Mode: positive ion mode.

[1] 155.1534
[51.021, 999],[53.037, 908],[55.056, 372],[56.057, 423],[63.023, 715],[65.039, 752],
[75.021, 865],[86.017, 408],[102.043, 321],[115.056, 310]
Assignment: Composition C9H19N2+; not identified further. This scan alone may not settle the call. Some main peaks are unassigned, so the spectrum may be mixed. Observed at 58 s.

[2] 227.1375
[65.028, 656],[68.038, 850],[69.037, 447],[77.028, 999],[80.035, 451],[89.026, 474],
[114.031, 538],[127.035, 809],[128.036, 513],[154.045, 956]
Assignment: Best ion formula, uncertain: C11H19N2O3+. This scan alone may not settle the call. Some main peaks are unassigned, so the spectrum may be mixed. Observed at 59 s.

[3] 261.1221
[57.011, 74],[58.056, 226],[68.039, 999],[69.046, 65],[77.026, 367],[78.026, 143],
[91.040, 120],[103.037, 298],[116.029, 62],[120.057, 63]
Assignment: Best ion formula, uncertain: C14H17N2O3+. This scan alone may not settle the call. Some main peaks are unassigned, so the spectrum may be mixed. Observed at 59 s.

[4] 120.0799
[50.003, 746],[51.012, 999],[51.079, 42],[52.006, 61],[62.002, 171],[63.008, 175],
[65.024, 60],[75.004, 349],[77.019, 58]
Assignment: Composition C8H10N+; not identified further. Some main peaks are unassigned, so the spectrum may be mixed. Observed at 60 s.

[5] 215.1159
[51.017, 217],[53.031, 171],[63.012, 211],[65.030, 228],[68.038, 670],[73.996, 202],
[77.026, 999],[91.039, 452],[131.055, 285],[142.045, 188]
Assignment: Best ion formula, uncertain: C13H15N2O+. This scan alone may not settle the call. Some main peaks are unassigned, so the spectrum may be mixed. Observed at 60 s.

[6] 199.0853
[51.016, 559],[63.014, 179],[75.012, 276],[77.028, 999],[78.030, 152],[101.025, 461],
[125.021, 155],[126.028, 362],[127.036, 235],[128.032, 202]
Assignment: Composition C12H11N2O+; not identified further. This scan alone may not settle the call. Some main peaks are unassigned, so the spectrum may be mixed. Observed at 61 s.

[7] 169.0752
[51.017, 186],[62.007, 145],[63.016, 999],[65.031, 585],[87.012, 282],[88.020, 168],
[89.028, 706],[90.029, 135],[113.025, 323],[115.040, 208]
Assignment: Composition C11H9N2+; not identified further. This scan alone may not settle the call. Some main peaks are unassigned, so the spectrum may be mixed. Observed at 61 s.

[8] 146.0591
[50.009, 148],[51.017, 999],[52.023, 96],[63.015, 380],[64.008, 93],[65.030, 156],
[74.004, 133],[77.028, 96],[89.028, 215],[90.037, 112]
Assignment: Composition C9H8NO+; not identified further. Some main peaks are unassigned, so the spectrum may be mixed. Observed at 63 s.

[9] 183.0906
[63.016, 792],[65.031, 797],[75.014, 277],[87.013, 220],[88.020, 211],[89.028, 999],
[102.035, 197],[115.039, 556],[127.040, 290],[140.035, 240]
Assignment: Best ion formula, uncertain: C12H11N2+. This scan alone may not settle the call. Some main peaks are unassigned, so the spectrum may be mixed. Observed at 65 s.

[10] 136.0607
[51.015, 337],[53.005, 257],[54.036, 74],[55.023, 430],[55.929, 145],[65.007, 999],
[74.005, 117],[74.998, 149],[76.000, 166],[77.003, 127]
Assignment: Best ion formula, uncertain: C5H6N5+. Some main peaks are unassigned, so the spectrum may be mixed. Observed at 66 s.

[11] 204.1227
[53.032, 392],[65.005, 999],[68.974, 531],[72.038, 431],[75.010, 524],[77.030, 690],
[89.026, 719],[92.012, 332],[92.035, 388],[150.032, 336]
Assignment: Best ion formula, uncertain: C10H14N5+. This scan alone may not settle the call. Some main peaks are unassigned, so the spectrum may be mixed. Observed at 69 s.

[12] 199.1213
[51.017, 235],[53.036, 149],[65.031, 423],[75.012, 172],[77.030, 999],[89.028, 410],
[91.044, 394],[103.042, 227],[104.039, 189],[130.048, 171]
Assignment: Composition C13H15N2+; not identified further. This scan alone may not settle the call. Some main peaks are unassigned, so the spectrum may be mixed. Observed at 70 s.

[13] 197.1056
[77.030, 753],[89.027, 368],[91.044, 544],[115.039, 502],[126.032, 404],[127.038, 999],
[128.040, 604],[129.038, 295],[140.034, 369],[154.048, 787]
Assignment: Best ion formula, uncertain: C13H13N2+. This scan alone may not settle the call. Some main peaks are unassigned, so the spectrum may be mixed. Observed at 71 s.

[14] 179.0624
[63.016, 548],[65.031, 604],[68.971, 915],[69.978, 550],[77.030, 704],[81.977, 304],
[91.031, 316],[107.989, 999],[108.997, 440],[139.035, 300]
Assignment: Best ion formula, uncertain: C9H11N2S+. This scan alone may not settle the call. Some main peaks are unassigned, so the spectrum may be mixed. Observed at 73 s.

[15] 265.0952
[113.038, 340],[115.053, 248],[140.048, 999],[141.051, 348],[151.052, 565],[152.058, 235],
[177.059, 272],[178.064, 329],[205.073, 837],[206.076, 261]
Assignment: Composition C16H13N2O2+; not identified further. This scan alone may not settle the call. Some main peaks are unassigned, so the spectrum may be mixed. Observed at 74 s.

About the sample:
Organism: Antarctic bacteria
MS platform: Agilent QTOF
Medium: M1
Data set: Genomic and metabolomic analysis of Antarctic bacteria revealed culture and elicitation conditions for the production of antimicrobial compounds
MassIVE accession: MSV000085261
